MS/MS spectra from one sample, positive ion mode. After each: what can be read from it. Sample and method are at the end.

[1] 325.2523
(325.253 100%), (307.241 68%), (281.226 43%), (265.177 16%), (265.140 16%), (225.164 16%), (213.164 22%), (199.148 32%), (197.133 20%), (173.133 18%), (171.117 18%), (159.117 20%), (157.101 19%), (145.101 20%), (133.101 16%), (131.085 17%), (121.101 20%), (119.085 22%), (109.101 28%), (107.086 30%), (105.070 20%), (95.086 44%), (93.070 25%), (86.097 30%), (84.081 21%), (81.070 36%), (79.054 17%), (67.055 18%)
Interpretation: Precursor loses H2O to 307.241. Low-mass fragments fit 173.133 C13H17+, 171.117 C13H15+, 159.117 C12H15+, 157.101 C12H13+, 145.101 C11H13+, 133.101 C10H13+, 131.085 C10H11+, 121.101 C9H13+, 119.085 C9H11+, 109.101 C8H13+, 107.086 C8H11+, 105.070 C8H9+, 95.086 C7H11+, 93.070 C7H9+, 86.097 C5H12N+, 84.081 C5H10N+, 81.070 C6H9+, 79.054 C6H7+, 67.055 C5H7+. RT = 307 s

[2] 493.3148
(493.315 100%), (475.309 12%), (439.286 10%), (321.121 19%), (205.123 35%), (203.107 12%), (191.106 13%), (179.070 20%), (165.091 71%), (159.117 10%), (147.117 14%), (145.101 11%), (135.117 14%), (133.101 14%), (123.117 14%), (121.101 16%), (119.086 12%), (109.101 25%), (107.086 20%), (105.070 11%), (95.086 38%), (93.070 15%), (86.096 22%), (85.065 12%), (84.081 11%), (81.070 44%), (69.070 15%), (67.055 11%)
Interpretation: Low-mass fragments fit 159.117 C12H15+, 147.117 C11H15+, 145.101 C11H13+, 135.117 C10H15+, 133.101 C10H13+, 123.117 C9H15+, 121.101 C9H13+, 119.086 C9H11+, 109.101 C8H13+, 107.086 C8H11+, 105.070 C8H9+, 95.086 C7H11+, 93.070 C7H9+, 86.096 C5H12N+, 85.065 C5H9O+, 84.081 C5H10N+, 81.070 C6H9+, 69.070 C5H9+, 67.055 C5H7+. RT = 309 s

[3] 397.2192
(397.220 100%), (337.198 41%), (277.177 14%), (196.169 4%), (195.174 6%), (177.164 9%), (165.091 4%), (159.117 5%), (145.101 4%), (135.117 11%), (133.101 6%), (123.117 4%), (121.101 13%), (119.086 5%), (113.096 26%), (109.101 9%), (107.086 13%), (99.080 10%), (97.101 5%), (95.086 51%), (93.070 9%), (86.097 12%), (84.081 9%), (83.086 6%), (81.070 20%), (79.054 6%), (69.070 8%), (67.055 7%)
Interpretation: Precursor loses C2H4O2 to 337.198. Low-mass fragments fit 159.117 C12H15+, 145.101 C11H13+, 135.117 C10H15+, 133.101 C10H13+, 123.117 C9H15+, 121.101 C9H13+, 119.086 C9H11+, 113.096 C7H13O+, 109.101 C8H13+, 107.086 C8H11+, 99.080 C6H11O+, 97.101 C7H13+, 95.086 C7H11+, 93.070 C7H9+, 86.097 C5H12N+, 84.081 C5H10N+, 83.086 C6H11+, 81.070 C6H9+, 79.054 C6H7+, 69.070 C5H9+, 67.055 C5H7+. RT = 307 s

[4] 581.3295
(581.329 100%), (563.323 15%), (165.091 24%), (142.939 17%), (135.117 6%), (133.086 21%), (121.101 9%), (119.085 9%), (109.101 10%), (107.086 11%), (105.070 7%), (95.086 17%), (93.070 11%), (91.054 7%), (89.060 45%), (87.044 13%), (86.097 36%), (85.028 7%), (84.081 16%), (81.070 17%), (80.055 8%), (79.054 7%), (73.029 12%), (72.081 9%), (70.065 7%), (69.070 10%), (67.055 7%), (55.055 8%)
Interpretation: Low-mass fragments fit 135.117 C10H15+, 121.101 C9H13+, 119.085 C9H11+, 109.101 C8H13+, 107.086 C8H11+, 105.070 C8H9+, 95.086 C7H11+, 93.070 C7H9+, 91.054 C7H7+, 89.060 C4H9O2+, 87.044 C4H7O2+, 86.097 C5H12N+, 85.028 C4H5O2+, 84.081 C5H10N+, 81.070 C6H9+, 79.054 C6H7+, 73.029 C3H5O2+, 72.081 C4H10N+, 70.065 C4H8N+, 69.070 C5H9+, 67.055 C5H7+, 55.055 C4H7+. RT = 311 s

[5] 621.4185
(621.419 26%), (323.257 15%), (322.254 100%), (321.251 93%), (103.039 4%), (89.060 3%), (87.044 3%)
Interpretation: Tentative composition C30H62NaO11+. This scan alone may not settle the call. Much of the strong signal is not assigned to this ion. RT = 312 s

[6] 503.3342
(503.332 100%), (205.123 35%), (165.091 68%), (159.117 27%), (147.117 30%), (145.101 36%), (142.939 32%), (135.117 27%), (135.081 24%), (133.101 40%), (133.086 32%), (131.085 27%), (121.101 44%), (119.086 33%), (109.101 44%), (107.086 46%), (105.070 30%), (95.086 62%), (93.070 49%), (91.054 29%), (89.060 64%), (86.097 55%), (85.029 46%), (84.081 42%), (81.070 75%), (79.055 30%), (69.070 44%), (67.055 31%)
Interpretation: Low-mass fragments fit 159.117 C12H15+, 147.117 C11H15+, 145.101 C11H13+, 135.117 C10H15+, 135.081 C9H11O+, 133.101 C10H13+, 133.086 C6H13O3+, 131.085 C10H11+, 121.101 C9H13+, 119.086 C9H11+, 109.101 C8H13+, 107.086 C8H11+, 105.070 C8H9+, 95.086 C7H11+, 93.070 C7H9+, 91.054 C7H7+, 89.060 C4H9O2+, 86.097 C5H12N+, 85.029 C4H5O2+, 84.081 C5H10N+, 81.070 C6H9+, 79.055 C6H7+, 69.070 C5H9+, 67.055 C5H7+. RT = 311 s

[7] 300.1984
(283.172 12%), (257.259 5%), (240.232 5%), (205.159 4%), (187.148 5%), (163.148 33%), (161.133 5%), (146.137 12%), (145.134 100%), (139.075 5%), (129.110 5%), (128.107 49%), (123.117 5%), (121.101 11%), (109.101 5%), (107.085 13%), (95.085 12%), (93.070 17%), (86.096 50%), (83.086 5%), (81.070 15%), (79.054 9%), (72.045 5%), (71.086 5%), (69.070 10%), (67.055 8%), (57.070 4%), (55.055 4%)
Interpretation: Tentative composition C16H30NO2S+. This scan alone may not settle the call. RT = 310 s.
Peak assignments: 55.055 C4H7+; 57.070 C4H9+; 67.055 C5H7+; 69.070 C5H9+; 71.086 C5H11+; 72.045 C3H6NO+; 79.054 C6H7+; 81.070 C6H9+; 83.086 C6H11+; 86.096 C5H12N+; 93.070 C7H9+; 95.085 C7H11+; 107.085 C8H11+; 109.101 C8H13+; 121.101 C9H13+; 123.117 C9H15+; 128.107 C7H14NO+; 139.075 C8H11O2+; 161.133 C12H17+; 163.148 C12H19+; 187.148 C14H19+; 205.159 C14H21O+ (C2H9NOS lost); 240.232 C15H30NO+ (COS lost); 283.172 C16H27O2S+ (NH3 lost)

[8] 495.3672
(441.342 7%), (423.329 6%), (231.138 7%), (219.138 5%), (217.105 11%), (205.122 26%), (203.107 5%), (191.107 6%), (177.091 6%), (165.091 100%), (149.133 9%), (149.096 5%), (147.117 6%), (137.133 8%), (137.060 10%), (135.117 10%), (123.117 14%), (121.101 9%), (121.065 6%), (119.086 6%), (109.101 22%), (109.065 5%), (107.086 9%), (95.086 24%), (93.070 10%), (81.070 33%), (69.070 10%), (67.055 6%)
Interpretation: Likely formula C29H50O6 ([M+H]+, ion C29H51O6+). Class: Prenol lipids. RT = 313 s.
Peak assignments: 67.055 C5H7+; 69.070 C5H9+; 81.070 C6H9+; 93.070 C7H9+; 95.086 C7H11+; 107.086 C8H11+; 109.065 C7H9O+; 109.101 C8H13+; 119.086 C9H11+; 121.065 C8H9O+; 121.101 C9H13+; 123.117 C9H15+; 135.117 C10H15+; 137.060 C8H9O2+; 137.133 C10H17+; 147.117 C11H15+; 149.096 C10H13O+; 149.133 C11H17+; 165.091 C10H13O2+; 177.091 C11H13O2+; 191.107 C12H15O2+; 203.107 C13H15O2+; 205.122 C13H17O2+; 219.138 C14H19O2+; 231.138 C15H19O2+

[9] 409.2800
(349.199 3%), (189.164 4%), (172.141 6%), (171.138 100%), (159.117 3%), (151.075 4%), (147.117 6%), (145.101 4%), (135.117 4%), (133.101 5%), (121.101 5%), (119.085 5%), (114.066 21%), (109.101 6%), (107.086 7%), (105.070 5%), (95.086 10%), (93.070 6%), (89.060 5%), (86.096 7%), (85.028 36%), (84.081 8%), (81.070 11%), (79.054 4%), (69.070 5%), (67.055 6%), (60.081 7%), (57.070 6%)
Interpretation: Tentative composition C20H41O8+. RT = 312 s.
Peak assignments: 57.070 C4H9+; 67.055 C5H7+; 69.070 C5H9+; 79.054 C6H7+; 81.070 C6H9+; 85.028 C4H5O2+; 89.060 C4H9O2+; 93.070 C7H9+; 95.086 C7H11+; 105.070 C8H9+; 107.086 C8H11+; 109.101 C8H13+; 119.085 C9H11+; 121.101 C9H13+; 133.101 C10H13+; 147.117 C11H15+; 171.138 C10H19O2+
Candidates for C20H40O8 [M+H]+, with the chance of each: CCCCC(CC)C(=O)OCCOCCOCCOCCOCCOCCO: 27%; CCCCCCCC(=O)OCCOCCOCCOCCOCCOCCO: 11%; not listed: 62%

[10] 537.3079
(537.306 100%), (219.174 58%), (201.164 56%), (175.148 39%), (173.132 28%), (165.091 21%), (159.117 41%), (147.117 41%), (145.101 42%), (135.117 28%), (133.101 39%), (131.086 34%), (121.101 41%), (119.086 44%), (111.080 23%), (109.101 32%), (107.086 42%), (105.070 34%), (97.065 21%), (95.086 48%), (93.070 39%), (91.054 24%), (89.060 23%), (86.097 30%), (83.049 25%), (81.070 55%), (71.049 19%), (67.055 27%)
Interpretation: Low-mass fragments fit 173.132 C13H17+, 159.117 C12H15+, 147.117 C11H15+, 145.101 C11H13+, 135.117 C10H15+, 133.101 C10H13+, 131.086 C10H11+, 121.101 C9H13+, 119.086 C9H11+, 111.080 C7H11O+, 109.101 C8H13+, 107.086 C8H11+, 105.070 C8H9+, 97.065 C6H9O+, 95.086 C7H11+, 93.070 C7H9+, 91.054 C7H7+, 89.060 C4H9O2+, 86.097 C5H12N+, 83.049 C5H7O+, 81.070 C6H9+, 71.049 C4H7O+, 67.055 C5H7+. Candidate ion formulas, none certain: C28H46N2O6P+ (100% of fragment height). RT = 306 s

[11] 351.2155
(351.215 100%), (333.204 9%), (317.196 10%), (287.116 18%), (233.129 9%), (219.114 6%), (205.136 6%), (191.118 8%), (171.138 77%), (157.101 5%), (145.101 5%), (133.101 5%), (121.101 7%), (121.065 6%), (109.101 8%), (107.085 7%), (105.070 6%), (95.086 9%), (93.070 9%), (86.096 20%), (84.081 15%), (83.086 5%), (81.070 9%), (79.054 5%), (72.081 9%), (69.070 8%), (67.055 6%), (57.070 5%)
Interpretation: Low-mass fragments fit 157.101 C12H13+, 145.101 C11H13+, 133.101 C10H13+, 121.101 C9H13+, 121.065 C8H9O+, 109.101 C8H13+, 107.085 C8H11+, 105.070 C8H9+, 95.086 C7H11+, 93.070 C7H9+, 86.096 C5H12N+, 84.081 C5H10N+, 83.086 C6H11+, 81.070 C6H9+, 79.054 C6H7+, 72.081 C4H10N+, 69.070 C5H9+, 67.055 C5H7+, 57.070 C4H9+. RT = 307 s

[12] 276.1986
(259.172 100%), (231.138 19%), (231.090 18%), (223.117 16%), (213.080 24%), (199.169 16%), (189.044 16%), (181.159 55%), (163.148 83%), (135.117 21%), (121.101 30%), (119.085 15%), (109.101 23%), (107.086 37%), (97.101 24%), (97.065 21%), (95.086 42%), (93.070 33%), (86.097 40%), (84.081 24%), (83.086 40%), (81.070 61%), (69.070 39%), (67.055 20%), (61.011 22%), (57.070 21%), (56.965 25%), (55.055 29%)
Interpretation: Precursor loses NH3 to 259.172. Candidate ion formulas, none certain: C14H30NO2S+ (92% of fragment height). If right, neutral C14H29NO2S, [M+H]+. Assuming C14H30NO2S+: peaks explained: 259.172 C14H27O2S+, 199.169 C12H23O2+, 181.159 C12H21O+, 163.148 C12H19+, 135.117 C10H15+, 121.101 C9H13+, 119.085 C9H11+, 109.101 C8H13+, 107.086 C8H11+, 97.101 C7H13+, 97.065 C6H9O+, 95.086 C7H11+, 93.070 C7H9+, 86.097 C5H12N+, 84.081 C5H10N+, 83.086 C6H11+, 81.070 C6H9+, 69.070 C5H9+, 67.055 C5H7+, 61.011 C2H5S+, 57.070 C4H9+, 55.055 C4H7+. RT = 309 s

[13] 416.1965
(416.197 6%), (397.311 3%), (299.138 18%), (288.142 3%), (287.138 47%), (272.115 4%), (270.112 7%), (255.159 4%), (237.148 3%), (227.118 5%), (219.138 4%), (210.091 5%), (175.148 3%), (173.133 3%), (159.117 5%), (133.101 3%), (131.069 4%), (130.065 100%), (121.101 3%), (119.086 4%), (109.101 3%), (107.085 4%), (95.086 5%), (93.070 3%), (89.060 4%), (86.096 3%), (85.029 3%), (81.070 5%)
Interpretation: Candidate ion formulas, none certain: C25H26N3O3+ (100% of fragment height). If right, neutral C25H25N3O3, [M+H]+. Assuming C25H26N3O3+: peaks explained: 299.138 C17H19N2O3+, 287.138 C16H19N2O3+, 270.112 C16H16NO3+, 227.118 C14H15N2O+, 210.091 C14H12NO+, 159.117 C12H15+, 130.065 C9H8N+, 95.086 C7H11+, 81.070 C6H9+. RT = 309 s

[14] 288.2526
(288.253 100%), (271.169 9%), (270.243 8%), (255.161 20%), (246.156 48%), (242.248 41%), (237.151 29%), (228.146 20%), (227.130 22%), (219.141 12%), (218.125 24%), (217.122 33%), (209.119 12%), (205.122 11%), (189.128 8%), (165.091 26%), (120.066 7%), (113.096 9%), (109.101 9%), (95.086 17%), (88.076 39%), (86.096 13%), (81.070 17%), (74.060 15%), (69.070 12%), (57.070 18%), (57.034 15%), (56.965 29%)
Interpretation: Tentative composition C16H34NO3+. RT = 305 s

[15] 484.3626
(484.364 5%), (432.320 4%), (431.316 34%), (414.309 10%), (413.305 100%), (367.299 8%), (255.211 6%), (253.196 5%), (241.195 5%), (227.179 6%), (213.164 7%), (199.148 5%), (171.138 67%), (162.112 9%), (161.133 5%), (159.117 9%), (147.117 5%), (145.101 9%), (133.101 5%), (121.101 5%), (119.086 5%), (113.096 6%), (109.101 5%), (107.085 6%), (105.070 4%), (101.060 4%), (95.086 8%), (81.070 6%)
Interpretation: Likely formula C27H46O6 ([M+NH4]+, ion C27H50NO6+). Class: Steroids and steroid derivatives. RT = 313 s.
Peak assignments: 81.070 C6H9+; 95.086 C7H11+; 101.060 C5H9O2+; 105.070 C8H9+; 107.085 C8H11+; 109.101 C8H13+; 113.096 C7H13O+; 119.086 C9H11+; 121.101 C9H13+; 133.101 C10H13+; 145.101 C11H13+; 147.117 C11H15+; 159.117 C12H15+; 161.133 C12H17+; 162.112 C7H16NO3+; 171.138 C10H19O2+; 199.148 C15H19+; 213.164 C16H21+; 227.179 C17H23+; 241.195 C18H25+; 253.196 C19H25+; 255.211 C19H27+; 367.299 C26H39O+; 413.305 C27H41O3+ (H9NO3 lost); 431.316 C27H43O4+ (2 H2O + NH3 lost); 484.364 C27H50NO6+ (precursor)
Candidates for C27H46O6 [M+NH4]+, with the chance of each: CC(CCC(O)C(C)C(=O)O)C1CCC2C3C(O)CC4CC(O)CCC4(C)C3CC(O)C12C: 12%; CC(CCCC(C)(O)C(=O)O)C1CCC2C3C(O)CC4CC(O)CCC4(C)C3CC(O)C12C: 6%; CC(CCC(O)C(C)C1C(O)CC2C3C(O)CC4CC(O)CCC4(C)C3CCC21C)C(=O)O: 3%; not listed: 79%

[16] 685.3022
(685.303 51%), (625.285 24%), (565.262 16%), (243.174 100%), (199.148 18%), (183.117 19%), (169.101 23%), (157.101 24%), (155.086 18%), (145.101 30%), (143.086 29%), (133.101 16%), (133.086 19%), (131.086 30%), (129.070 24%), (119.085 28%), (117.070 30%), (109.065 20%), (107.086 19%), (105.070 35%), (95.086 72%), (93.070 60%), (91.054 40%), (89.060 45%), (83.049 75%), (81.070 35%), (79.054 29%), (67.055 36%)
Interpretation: Precursor loses C2H4O2 to 625.285. Low-mass fragments fit 169.101 C13H13+, 157.101 C12H13+, 155.086 C12H11+, 145.101 C11H13+, 143.086 C11H11+, 133.101 C10H13+, 133.086 C6H13O3+, 131.086 C10H11+, 129.070 C10H9+, 119.085 C9H11+, 117.070 C9H9+, 107.086 C8H11+, 105.070 C8H9+, 95.086 C7H11+, 93.070 C7H9+, 91.054 C7H7+, 89.060 C4H9O2+, 83.049 C5H7O+, 81.070 C6H9+, 79.054 C6H7+, 67.055 C5H7+. Candidate ion formulas, none certain: C28H49N2O17+ (100% of fragment height). RT = 309 s

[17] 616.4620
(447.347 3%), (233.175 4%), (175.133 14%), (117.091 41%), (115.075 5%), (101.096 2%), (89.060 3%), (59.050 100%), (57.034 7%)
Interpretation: Likely PPG (10), CC(O)COC(C)COC(C)COC(C)COC(C)COC(C)COC(C)COC(C)COC(C)COC(C)CO (C30H62O11, [M+NH4]+). Class: Organooxygen compounds. RT = 313 s.
Peak assignments: 57.034 C3H5O+; 59.050 C3H7O+; 115.075 C6H11O2+; 117.091 C6H13O2+; 175.133 C9H19O3+; 233.175 C12H25O4+
Candidates for C30H62O11 [M+NH4]+, with the chance of each: PPG (10), CC(O)COC(C)COC(C)COC(C)COC(C)COC(C)COC(C)COC(C)COC(C)COC(C)CO: 81%; CC(O)COC(C)COC(C)COC(C)COC(C)COCC(C)OCC(C)OCC(C)OCC(C)OCC(C)O: 6%; not listed: 13%

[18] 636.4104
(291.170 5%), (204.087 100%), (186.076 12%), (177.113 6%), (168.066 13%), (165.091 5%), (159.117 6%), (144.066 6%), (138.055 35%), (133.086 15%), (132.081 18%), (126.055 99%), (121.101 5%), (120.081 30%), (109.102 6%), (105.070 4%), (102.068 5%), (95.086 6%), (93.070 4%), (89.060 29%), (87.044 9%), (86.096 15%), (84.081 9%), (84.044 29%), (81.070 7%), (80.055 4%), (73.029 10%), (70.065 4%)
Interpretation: Candidate ion formulas, none certain: C35H58NO9+ (100% of fragment height). Assuming C35H58NO9+: fragments: 204.087 C8H14NO5+, 186.076 C8H12NO4+, 168.066 C8H10NO3+, 165.091 C10H13O2+, 159.117 C12H15+, 121.101 C9H13+, 109.102 C8H13+, 105.070 C8H9+, 95.086 C7H11+, 93.070 C7H9+, 87.044 C4H7O2+, 81.070 C6H9+, 73.029 C3H5O2+. RT = 306 s

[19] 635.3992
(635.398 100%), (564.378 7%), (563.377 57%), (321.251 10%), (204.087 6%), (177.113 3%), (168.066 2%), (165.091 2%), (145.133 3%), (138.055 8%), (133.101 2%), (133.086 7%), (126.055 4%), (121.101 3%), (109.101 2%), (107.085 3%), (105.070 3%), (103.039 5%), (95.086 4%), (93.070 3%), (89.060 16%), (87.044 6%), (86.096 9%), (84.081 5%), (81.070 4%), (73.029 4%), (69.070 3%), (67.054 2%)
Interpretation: Low-mass fragments fit 138.055 C7H8NO2+, 133.086 C6H13O3+, 126.055 C6H8NO2+, 121.101 C9H13+, 103.039 C4H7O3+, 95.086 C7H11+, 93.070 C7H9+, 89.060 C4H9O2+, 87.044 C4H7O2+, 86.096 C5H12N+, 84.081 C5H10N+, 81.070 C6H9+, 73.029 C3H5O2+. RT = 314 s

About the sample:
Organism: Homo sapiens
Instrument: Q Exactive
Study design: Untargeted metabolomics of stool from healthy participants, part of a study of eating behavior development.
Extract: ethanol-water (9:1)
Clinical group: healthy
Method: C18 RP-UHPLC, Q Exactive, positive mode
Material: stool
Data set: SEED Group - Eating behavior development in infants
Tags: Metabolomics
